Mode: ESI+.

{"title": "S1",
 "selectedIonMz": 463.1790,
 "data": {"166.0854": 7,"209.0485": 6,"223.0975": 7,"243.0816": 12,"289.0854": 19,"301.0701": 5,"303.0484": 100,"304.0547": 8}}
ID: Formula candidates: C25H27N4O3S+ 0.10. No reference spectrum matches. RT = 32 s

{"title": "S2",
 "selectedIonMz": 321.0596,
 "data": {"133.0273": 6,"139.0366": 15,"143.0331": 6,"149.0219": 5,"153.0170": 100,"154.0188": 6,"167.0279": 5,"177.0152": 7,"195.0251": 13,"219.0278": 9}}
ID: [M+H]+ of C15H12O8; a weak lead is Dihydromyricetin, O=C1c2c(O)cc(O)cc2OC(c2cc(O)c(O)c(O)c2)C1O or something close to it. RT = 102 s.
Peak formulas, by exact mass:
  219.0278 C11H7O5+ (loss of C4H6O3)
  195.0251 C9H7O5+ (loss of C6H6O3)
  177.0152 C9H5O4+ (loss of C6H8O4)
  153.0170 C7H5O4+ (loss of C8H8O4)
  149.0219 C8H5O3+ (loss of C7H8O5)
  143.0331 C6H7O4+ (loss of C9H6O4)
  139.0366 C7H7O3+ (loss of C8H6O5)
  133.0273 C8H5O2+ (loss of C7H8O6)
Ranked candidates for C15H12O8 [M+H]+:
  Dihydromyricetin, O=C1c2c(O)cc(O)cc2OC(c2cc(O)c(O)c(O)c2)C1O, p=30%
  O=C(CC(=O)c1c(O)cc(O)cc1O)c1cc(O)c(O)c(O)c1 (in silico), p=10%
  O=C1c2c(O)cc(O)cc2OC(c2c(O)cc(O)cc2O)C1O, p=5%
  other, p=55%

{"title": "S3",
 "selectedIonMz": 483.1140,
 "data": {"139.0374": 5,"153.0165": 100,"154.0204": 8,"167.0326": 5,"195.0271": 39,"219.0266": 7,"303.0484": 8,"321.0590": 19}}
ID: [M+H]+ of C21H22O13; a weak lead is O=C1c2c(O)cc(O)cc2OC(c2cc(O)c(O)c(OC3OC(CO)C(O)C(O)C3O)c2)C1O or something close to it. RT = 102 s.
Peak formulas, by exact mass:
  321.0590 C15H13O8+ (loss of C6H10O5)
  303.0484 C15H11O7+ (loss of C6H12O6)
  219.0266 C11H7O5+
  195.0271 C9H7O5+
  167.0326 C8H7O4+
  153.0165 C7H5O4+
  139.0374 C7H7O3+

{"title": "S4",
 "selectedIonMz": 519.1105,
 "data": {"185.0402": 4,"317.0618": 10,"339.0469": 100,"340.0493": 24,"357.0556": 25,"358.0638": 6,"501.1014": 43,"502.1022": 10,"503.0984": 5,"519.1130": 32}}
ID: Ion C22H24NaO13+, likely [M+Na]+ of C22H24O13; structure open. RT = 185 s.
Peak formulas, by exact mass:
  185.0402 C6H10NaO5+

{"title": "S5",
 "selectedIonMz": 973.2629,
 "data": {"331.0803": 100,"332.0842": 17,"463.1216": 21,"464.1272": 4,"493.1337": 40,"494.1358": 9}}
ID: Ion formula probably C56H45O16+. This ion alone may not settle the call. RT = 205 s

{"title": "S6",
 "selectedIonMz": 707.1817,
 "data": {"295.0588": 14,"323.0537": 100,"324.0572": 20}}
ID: Ion formula probably C32H35O18+. RT = 207 s.
Peak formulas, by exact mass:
  323.0537 C18H11O6+
  295.0588 C17H11O5+

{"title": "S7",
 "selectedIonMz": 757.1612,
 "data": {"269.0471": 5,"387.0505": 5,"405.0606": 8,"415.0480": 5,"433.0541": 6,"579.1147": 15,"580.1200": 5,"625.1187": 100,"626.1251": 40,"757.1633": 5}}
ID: Losses from the precursor: C5H8O4 to 625.1187. Formula candidates: C35H33O19+ 0.33. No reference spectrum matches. RT = 223 s

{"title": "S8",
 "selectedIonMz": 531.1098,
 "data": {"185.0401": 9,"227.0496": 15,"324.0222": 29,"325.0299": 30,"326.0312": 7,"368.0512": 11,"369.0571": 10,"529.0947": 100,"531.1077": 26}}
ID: The ion is C23H24NaO13+. This ion alone may not settle the call. RT = 244 s

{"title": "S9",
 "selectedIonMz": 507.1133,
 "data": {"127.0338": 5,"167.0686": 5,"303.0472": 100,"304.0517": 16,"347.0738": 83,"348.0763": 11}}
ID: [M+H]+ of C23H22O13; a weak lead is Quercetin-3-O-glucosyl-6''-acetate, CC(=O)OCC1OC(Oc2c(-c3ccc(O)c(O)c3)oc3cc(O)cc(O)c3c2=O)C(O)C(O)C1O or something close to it. RT = 247 s.
Peak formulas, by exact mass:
  347.0738 C17H15O8+ (loss of C6H8O5)
  303.0472 C15H11O7+
  167.0686 C9H11O3+
Ranked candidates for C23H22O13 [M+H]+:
  Quercetin-3-O-glucosyl-6''-acetate, CC(=O)OCC1OC(Oc2c(-c3ccc(O)c(O)c3)oc3cc(O)cc(O)c3c2=O)C(O)C(O)C1O, p=24%
  other, p=76%

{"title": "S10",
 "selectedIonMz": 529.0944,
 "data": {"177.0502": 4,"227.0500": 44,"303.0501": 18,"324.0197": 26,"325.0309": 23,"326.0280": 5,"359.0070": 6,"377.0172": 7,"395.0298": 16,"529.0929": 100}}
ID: [M+Na]+ of C23H22O13; a weak lead is Quercetin-3-O-glucosyl-6''-acetate, CC(=O)OCC1OC(Oc2c(-c3ccc(O)c(O)c3)oc3cc(O)cc(O)c3c2=O)C(O)C(O)C1O or something close to it. RT = 250 s.
Peak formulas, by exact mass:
  529.0929 precursor
  395.0298 C18H12NaO9+ (loss of C5H10O4)
  303.0501 C8H15O12+
  227.0500 C8H12NaO6+
  177.0502 C8H10NaO3+
Ranked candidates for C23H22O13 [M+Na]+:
  Quercetin-3-O-glucosyl-6''-acetate, CC(=O)OCC1OC(Oc2c(-c3ccc(O)c(O)c3)oc3cc(O)cc(O)c3c2=O)C(O)C(O)C1O, p=53%
  other, p=47%

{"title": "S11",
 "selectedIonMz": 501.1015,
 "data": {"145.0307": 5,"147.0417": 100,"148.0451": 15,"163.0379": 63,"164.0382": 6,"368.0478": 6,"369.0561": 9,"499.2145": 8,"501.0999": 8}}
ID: [M+Na]+ of C22H22O12; a weak lead is Isorhamnetin-3-O-glucoside, COc1cc(-c2oc3cc(O)cc(O)c3c(=O)c2OC2OC(CO)C(O)C(O)C2O)ccc1O or something close to it. This ion alone may not settle the call. RT = 253 s.
Peak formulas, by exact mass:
  501.0999 precursor
  163.0379 C9H7O3+

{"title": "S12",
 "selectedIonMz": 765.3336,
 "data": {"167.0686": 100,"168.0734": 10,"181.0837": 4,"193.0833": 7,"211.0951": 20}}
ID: Ion formula probably C38H53O16+. RT = 270 s.
Peak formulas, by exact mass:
  211.0951 C11H15O4+
  193.0833 C11H13O3+
  181.0837 C10H13O3+
  167.0686 C9H11O3+

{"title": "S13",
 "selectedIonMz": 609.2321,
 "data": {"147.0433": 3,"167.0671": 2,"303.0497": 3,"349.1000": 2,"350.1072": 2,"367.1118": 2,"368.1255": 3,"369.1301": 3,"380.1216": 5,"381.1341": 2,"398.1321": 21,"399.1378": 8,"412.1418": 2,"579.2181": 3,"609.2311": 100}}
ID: Ion formula probably C31H38NaO11+. A better scan would help confirm this. RT = 274 s.
Peak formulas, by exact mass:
  609.2311 precursor
  579.2181 C30H36NaO10+ (loss of CH2O)
  303.0497 C15H11O7+
  147.0433 C9H7O2+
Ranked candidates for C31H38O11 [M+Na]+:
  COc1cc(C(O)C(CO)Oc2c(OC)cc(C3Oc4c(OC)cc(CCCO)cc4C3CO)cc2OC)ccc1O, p=7%
  COc1cc(CC2COC(c3cc(OC)c(OC(CO)C(O)c4ccc(O)c(OC)c4)c(OC)c3)C2CO)ccc1O, p=4%
  other, p=89%

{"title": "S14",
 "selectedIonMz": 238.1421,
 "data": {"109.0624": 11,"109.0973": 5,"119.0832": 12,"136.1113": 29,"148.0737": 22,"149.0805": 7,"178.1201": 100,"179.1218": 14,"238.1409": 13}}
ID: Ion C13H20NO3+, likely [M+H]+ of C13H19NO3; structure open. RT = 325 s.
Peak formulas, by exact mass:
  238.1409 precursor
  178.1201 C11H16NO+ (loss of C2H4O2)
  148.0737 C9H10NO+ (loss of C4H10O2)
  136.1113 C9H14N+ (loss of C4H6O3)
  119.0832 C9H11+ (loss of C4H9NO3)
  109.0624 C7H9O+ (loss of C6H11NO2)

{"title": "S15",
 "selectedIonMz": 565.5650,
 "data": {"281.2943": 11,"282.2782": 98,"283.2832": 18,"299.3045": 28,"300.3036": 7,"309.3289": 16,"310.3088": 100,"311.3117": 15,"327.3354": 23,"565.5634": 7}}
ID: [M+H]+ of C36H72N2O2; a weak lead is N-[2-(hexadecanoylamino)ethyl]octadecanamide, CCCCCCCCCCCCCCCCCC(=O)NCCNC(=O)CCCCCCCCCCCCCCC or something close to it. RT = 544 s.
Peak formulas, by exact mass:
  565.5634 precursor
  327.3354 C20H43N2O+
  310.3088 C20H40NO+
  299.3045 C18H39N2O+
  282.2782 C18H36NO+
  281.2943 C18H37N2+
Ranked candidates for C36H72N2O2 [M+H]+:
  N-[2-(hexadecanoylamino)ethyl]octadecanamide, CCCCCCCCCCCCCCCCCC(=O)NCCNC(=O)CCCCCCCCCCCCCCC, p=43%
  other, p=57%

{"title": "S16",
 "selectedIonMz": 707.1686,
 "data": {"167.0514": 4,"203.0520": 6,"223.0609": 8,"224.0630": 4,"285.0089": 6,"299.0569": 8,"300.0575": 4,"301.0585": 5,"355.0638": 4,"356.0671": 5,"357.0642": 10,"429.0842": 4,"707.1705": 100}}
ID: Reads as siloxane background ion. A better scan would help confirm this. RT = 602 s

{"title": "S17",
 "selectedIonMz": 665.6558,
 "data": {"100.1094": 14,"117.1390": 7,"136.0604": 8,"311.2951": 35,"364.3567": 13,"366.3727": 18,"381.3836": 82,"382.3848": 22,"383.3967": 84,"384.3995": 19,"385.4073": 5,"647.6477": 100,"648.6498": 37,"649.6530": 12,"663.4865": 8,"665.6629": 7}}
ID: Ion C42H85N2O3+, likely [M+H]+ of C42H84N2O3; structure open. Class: Fatty Acyls. RT = 679 s.
Peak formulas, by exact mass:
  385.4073 C24H53N2O+
  383.3967 C24H51N2O+
  381.3836 C24H49N2O+
  366.3727 C24H48NO+
  364.3567 C24H46NO+
  117.1390 C6H17N2+
  100.1094 C6H14N+
Ranked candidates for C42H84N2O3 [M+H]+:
  CCCCCCCCCCCCCCCCCC(=O)NCCCCCCNC(=O)CCCCCCCCCCC(O)CCCCCC (in silico), p=19%
  other, p=81%

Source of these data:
Source given for the study: food metagenome
Mass spectrometer: maXis
This injection: material: Blueberries; method: dilution 1x
Study: GFOP - subsets - Qemistree
